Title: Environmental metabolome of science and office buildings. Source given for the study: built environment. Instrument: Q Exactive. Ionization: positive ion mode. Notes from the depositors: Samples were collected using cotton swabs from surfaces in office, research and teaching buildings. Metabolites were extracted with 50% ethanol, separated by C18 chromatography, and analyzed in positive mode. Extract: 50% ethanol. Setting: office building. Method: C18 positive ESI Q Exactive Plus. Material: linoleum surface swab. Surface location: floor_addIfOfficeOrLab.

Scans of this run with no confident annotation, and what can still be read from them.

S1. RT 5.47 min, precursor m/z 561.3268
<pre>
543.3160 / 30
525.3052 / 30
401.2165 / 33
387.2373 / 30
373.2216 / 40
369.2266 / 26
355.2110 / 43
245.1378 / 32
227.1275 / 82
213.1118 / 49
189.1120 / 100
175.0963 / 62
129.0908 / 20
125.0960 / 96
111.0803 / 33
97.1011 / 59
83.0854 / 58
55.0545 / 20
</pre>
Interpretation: Tentative composition C28H49O11+.
Peak assignments: 55.0545 C4H7+; 83.0854 C6H11+; 97.1011 C7H13+; 111.0803 C7H11O+; 125.0960 C8H13O+; 129.0908 C7H13O2+; 175.0963 C8H15O4+; 189.1120 C9H17O4+; 213.1118 C11H17O4+; 227.1275 C12H19O4+; 245.1378 C12H21O5+; 355.2110 C19H31O6+; 369.2266 C20H33O6+; 373.2216 C19H33O7+; 387.2373 C20H35O7+; 401.2165 C20H33O8+; 525.3052 C28H45O9+ loss of 2 H2O; 543.3160 C28H47O10+ loss of H2O

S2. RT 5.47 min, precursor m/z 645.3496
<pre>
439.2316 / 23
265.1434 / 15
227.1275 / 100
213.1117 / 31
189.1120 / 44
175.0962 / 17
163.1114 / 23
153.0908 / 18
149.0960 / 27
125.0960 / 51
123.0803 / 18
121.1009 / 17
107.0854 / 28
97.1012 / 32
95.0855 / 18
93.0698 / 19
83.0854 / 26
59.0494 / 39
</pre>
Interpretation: Tentative composition C32H53O13+. This ion alone may not settle the call.
Peak assignments: 59.0494 C3H7O+; 83.0854 C6H11+; 93.0698 C7H9+; 95.0855 C7H11+; 97.1012 C7H13+; 107.0854 C8H11+; 121.1009 C9H13+; 123.0803 C8H11O+; 125.0960 C8H13O+; 149.0960 C10H13O+; 153.0908 C9H13O2+; 163.1114 C11H15O+; 175.0962 C8H15O4+; 189.1120 C9H17O4+; 213.1117 C11H17O4+; 227.1275 C12H19O4+; 265.1434 C15H21O4+; 439.2316 C23H35O8+

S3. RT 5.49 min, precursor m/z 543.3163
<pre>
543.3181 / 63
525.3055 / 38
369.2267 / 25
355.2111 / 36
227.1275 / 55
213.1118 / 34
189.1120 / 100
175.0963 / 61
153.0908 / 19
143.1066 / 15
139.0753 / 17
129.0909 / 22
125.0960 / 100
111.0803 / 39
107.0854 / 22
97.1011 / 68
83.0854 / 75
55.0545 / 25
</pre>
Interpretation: Tentative composition C28H47O10+. A better scan would help confirm this.
Peak assignments: 55.0545 C4H7+; 83.0854 C6H11+; 97.1011 C7H13+; 107.0854 C8H11+; 111.0803 C7H11O+; 125.0960 C8H13O+; 129.0909 C7H13O2+; 139.0753 C8H11O2+; 143.1066 C8H15O2+; 153.0908 C9H13O2+; 175.0963 C8H15O4+; 189.1120 C9H17O4+; 213.1118 C11H17O4+; 227.1275 C12H19O4+; 355.2111 C19H31O6+; 369.2267 C20H33O6+; 525.3055 C28H45O9+ loss of H2O; 543.3181 C28H47O10+ (precursor)

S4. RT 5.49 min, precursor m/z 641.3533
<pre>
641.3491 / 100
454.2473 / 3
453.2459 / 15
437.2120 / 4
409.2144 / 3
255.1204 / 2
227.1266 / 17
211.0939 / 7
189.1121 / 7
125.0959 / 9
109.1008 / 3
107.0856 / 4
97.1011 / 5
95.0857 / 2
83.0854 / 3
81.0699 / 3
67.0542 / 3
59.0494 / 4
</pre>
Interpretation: Small ions: 125.0959 C8H13O+, 109.1008 C8H13+, 107.0856 C8H11+, 97.1011 C7H13+, 95.0857 C7H11+, 83.0854 C6H11+, 81.0699 C6H9+, 67.0542 C5H7+, 59.0494 C3H7O+.

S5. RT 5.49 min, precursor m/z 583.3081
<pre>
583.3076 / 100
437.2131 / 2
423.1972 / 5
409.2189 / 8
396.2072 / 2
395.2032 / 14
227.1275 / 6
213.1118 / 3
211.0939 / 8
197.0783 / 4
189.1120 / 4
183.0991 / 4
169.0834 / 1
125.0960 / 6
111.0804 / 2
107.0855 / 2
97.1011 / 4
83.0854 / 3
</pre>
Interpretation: Tentative composition C28H48NaO11+.
Peak assignments: 83.0854 C6H11+; 97.1011 C7H13+; 107.0855 C8H11+; 111.0804 C7H11O+; 125.0960 C8H13O+; 169.0834 C7H14NaO3+; 183.0991 C8H16NaO3+; 189.1120 C9H17O4+; 197.0783 C8H14NaO4+; 211.0939 C9H16NaO4+; 213.1118 C11H17O4+; 227.1275 C12H19O4+; 395.2032 C19H32NaO7+; 409.2189 C20H34NaO7+; 423.1972 C20H32NaO8+; 437.2131 C21H34NaO8+; 583.3076 C28H48NaO11+ (precursor)

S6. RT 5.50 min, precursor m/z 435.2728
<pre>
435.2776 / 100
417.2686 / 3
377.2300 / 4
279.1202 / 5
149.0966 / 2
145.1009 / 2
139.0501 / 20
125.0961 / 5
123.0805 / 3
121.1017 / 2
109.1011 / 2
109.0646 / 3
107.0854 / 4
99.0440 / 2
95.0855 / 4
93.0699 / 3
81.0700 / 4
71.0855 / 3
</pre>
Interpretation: Small ions: 145.1009 C11H13+, 139.0501 C6H7N2O2+, 125.0961 C8H13O+, 123.0805 C8H11O+, 109.1011 C8H13+, 109.0646 C7H9O+, 107.0854 C8H11+, 99.0440 C5H7O2+, 95.0855 C7H11+, 93.0699 C7H9+, 81.0700 C6H9+, 71.0855 C5H11+.

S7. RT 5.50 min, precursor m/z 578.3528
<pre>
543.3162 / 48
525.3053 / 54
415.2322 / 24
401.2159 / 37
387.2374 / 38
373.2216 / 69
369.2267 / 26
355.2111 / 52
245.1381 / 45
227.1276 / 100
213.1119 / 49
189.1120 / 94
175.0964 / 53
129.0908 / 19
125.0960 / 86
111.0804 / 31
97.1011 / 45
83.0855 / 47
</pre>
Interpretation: Tentative composition C28H52NO11+.
Peak assignments: 83.0855 C6H11+; 97.1011 C7H13+; 111.0804 C7H11O+; 125.0960 C8H13O+; 129.0908 C7H13O2+; 175.0964 C8H15O4+; 189.1120 C9H17O4+; 213.1119 C11H17O4+; 227.1276 C12H19O4+; 245.1381 C12H21O5+; 355.2111 C19H31O6+; 369.2267 C20H33O6+; 373.2216 C19H33O7+; 387.2374 C20H35O7+; 401.2159 C20H33O8+; 415.2322 C21H35O8+; 525.3053 C28H45O9+ loss of 2 H2O + NH3; 543.3162 C28H47O10+ loss of H2O + NH3

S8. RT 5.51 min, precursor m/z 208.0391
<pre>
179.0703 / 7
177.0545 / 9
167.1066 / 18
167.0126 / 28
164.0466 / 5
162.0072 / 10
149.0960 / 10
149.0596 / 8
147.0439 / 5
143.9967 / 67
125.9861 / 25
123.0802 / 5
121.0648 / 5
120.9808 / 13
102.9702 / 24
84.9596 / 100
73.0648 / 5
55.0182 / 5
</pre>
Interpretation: Probably not a sample metabolite as such: calcium adduct ion, CaC7H10N3O2+. A better scan would help confirm this.

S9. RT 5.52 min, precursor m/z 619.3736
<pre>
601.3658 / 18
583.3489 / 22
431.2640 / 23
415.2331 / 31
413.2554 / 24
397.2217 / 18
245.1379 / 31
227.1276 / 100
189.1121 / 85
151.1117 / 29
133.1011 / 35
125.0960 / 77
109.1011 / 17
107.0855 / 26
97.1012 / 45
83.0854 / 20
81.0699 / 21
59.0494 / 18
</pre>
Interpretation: Small ions: 151.1117 C10H15O+, 133.1011 C10H13+, 125.0960 C8H13O+, 109.1011 C8H13+, 107.0855 C8H11+, 97.1012 C7H13+, 83.0854 C6H11+, 81.0699 C6H9+, 59.0494 C3H7O+.

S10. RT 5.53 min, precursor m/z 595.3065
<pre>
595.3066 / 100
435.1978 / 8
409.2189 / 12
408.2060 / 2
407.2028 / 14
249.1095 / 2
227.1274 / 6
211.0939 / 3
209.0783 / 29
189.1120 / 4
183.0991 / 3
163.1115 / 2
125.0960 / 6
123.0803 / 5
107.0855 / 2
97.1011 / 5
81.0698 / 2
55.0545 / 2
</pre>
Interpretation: Small ions: 163.1115 C11H15O+, 125.0960 C8H13O+, 123.0803 C8H11O+, 107.0855 C8H11+, 97.1011 C7H13+, 81.0698 C6H9+, 55.0545 C4H7+.

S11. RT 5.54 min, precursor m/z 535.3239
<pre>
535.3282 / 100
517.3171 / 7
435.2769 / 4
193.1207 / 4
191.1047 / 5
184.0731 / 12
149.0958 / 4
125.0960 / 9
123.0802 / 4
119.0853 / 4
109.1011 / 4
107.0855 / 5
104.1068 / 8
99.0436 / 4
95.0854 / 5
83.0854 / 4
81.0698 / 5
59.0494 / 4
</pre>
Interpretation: Small ions: 149.0958 C10H13O+, 125.0960 C8H13O+, 123.0802 C8H11O+, 119.0853 C9H11+, 109.1011 C8H13+, 107.0855 C8H11+, 104.1068 C5H14NO+, 99.0436 C5H7O2+, 95.0854 C7H11+, 83.0854 C6H11+, 81.0698 C6H9+, 59.0494 C3H7O+. Often a marker: 104.1068 (choline); isomers are possible.

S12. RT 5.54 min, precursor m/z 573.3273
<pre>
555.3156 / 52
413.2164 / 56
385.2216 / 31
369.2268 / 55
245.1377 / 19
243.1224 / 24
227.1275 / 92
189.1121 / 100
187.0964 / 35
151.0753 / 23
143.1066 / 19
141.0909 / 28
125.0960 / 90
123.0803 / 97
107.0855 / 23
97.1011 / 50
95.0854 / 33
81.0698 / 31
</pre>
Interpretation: Tentative composition C29H49O11+. This ion alone may not settle the call.
Peak assignments: 81.0698 C6H9+; 95.0854 C7H11+; 97.1011 C7H13+; 107.0855 C8H11+; 123.0803 C8H11O+; 125.0960 C8H13O+; 141.0909 C8H13O2+; 143.1066 C8H15O2+; 151.0753 C9H11O2+; 187.0964 C9H15O4+; 189.1121 C9H17O4+; 227.1275 C12H19O4+; 243.1224 C12H19O5+; 245.1377 C12H21O5+; 369.2268 C20H33O6+; 385.2216 C20H33O7+; 413.2164 C21H33O8+; 555.3156 C29H47O10+ loss of H2O

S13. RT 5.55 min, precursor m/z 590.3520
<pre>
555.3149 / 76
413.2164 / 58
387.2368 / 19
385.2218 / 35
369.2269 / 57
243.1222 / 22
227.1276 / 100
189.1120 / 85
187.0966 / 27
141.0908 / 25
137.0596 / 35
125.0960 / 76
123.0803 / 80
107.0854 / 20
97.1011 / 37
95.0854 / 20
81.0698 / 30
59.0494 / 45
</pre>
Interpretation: Tentative composition C29H52NO11+.
Peak assignments: 59.0494 C3H7O+; 81.0698 C6H9+; 95.0854 C7H11+; 97.1011 C7H13+; 107.0854 C8H11+; 123.0803 C8H11O+; 125.0960 C8H13O+; 137.0596 C8H9O2+; 141.0908 C8H13O2+; 187.0966 C9H15O4+; 189.1120 C9H17O4+; 227.1276 C12H19O4+; 243.1222 C12H19O5+; 369.2269 C20H33O6+; 385.2218 C20H33O7+; 387.2368 C20H35O7+; 413.2164 C21H33O8+; 555.3149 C29H47O10+ loss of H2O + NH3

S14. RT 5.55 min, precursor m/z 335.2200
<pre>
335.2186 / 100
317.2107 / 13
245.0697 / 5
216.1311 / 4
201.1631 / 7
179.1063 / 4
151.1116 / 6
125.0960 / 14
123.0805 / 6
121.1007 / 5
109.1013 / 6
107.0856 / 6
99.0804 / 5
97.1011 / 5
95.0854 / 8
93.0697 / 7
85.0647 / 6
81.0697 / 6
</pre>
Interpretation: Tentative composition C18H32NaO4+.
Peak assignments: 81.0697 C6H9+; 85.0647 C5H9O+; 93.0697 C7H9+; 95.0854 C7H11+; 97.1011 C7H13+; 99.0804 C6H11O+; 107.0856 C8H11+; 109.1013 C8H13+; 121.1007 C9H13+; 123.0805 C8H11O+; 125.0960 C8H13O+; 151.1116 C10H15O+; 179.1063 C11H15O2+; 201.1631 C15H21+; 335.2186 C18H32NaO4+ (precursor)

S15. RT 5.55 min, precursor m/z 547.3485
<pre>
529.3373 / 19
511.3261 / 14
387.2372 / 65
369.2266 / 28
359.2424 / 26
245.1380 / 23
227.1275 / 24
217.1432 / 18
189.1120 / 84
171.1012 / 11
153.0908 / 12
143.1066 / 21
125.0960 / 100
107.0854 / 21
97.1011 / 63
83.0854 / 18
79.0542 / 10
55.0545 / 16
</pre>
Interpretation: Likely formula C28H50O10 ([M+H]+, ion C28H51O10+).
Peak assignments: 55.0545 C4H7+; 79.0542 C6H7+; 83.0854 C6H11+; 97.1011 C7H13+; 107.0854 C8H11+; 125.0960 C8H13O+; 143.1066 C8H15O2+; 153.0908 C9H13O2+; 171.1012 C9H15O3+; 189.1120 C9H17O4+; 217.1432 C11H21O4+; 227.1275 C12H19O4+; 245.1380 C12H21O5+; 359.2424 C19H35O6+; 369.2266 C20H33O6+; 387.2372 C20H35O7+; 511.3261 C28H47O8+ loss of 2 H2O; 529.3373 C28H49O9+ loss of H2O
